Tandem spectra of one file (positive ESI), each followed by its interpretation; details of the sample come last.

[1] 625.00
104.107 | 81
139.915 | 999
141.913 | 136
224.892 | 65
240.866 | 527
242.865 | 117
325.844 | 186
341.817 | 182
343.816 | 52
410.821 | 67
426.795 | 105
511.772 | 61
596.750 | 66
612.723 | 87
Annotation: Likely inorganic or metal-containing ion. Elutes at 26 s.

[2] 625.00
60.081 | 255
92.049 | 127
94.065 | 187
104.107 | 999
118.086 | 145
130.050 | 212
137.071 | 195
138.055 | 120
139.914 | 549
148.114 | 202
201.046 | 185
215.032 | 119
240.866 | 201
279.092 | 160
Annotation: Likely inorganic or metal-containing ion. This scan alone may not settle the call. Elutes at 27 s.

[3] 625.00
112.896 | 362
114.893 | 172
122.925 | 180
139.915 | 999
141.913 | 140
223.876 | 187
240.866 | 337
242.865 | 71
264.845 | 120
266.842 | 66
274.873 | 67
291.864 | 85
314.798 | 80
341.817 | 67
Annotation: Likely inorganic or metal-containing ion. Elutes at 25 s.

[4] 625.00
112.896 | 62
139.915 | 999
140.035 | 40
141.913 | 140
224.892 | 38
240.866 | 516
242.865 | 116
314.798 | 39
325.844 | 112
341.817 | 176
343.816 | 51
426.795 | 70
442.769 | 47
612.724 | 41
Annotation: Likely inorganic or metal-containing ion. Elutes at 25 s.

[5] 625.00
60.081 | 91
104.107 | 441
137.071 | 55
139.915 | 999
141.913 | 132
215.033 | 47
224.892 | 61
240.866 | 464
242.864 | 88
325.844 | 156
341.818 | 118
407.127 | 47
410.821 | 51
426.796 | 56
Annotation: Likely inorganic or metal-containing ion. This scan alone may not settle the call. Elutes at 26 s.

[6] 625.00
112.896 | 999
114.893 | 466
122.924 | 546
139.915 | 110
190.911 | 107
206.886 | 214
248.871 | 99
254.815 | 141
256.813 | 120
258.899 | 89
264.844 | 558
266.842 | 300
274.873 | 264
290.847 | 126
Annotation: Likely inorganic or metal-containing ion. Elutes at 25 s.

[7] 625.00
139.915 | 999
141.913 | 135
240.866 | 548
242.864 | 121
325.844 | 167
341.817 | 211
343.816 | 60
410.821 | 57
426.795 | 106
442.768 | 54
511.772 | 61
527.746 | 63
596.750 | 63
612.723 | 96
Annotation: Likely inorganic or metal-containing ion. Elutes at 26 s.

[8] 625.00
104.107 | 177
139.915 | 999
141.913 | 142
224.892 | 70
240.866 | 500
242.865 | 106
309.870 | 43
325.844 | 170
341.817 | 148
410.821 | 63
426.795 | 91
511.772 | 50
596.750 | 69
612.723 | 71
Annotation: Likely inorganic or metal-containing ion. Elutes at 26 s.

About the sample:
Source given for the study: cover crops
Run details: setting: hydroponic; material: root exudate; method: UPLC T3 column, positive mode, Q-TOF DIA
Dataset: CoverCrop RootExudates LCMS/MS DIA
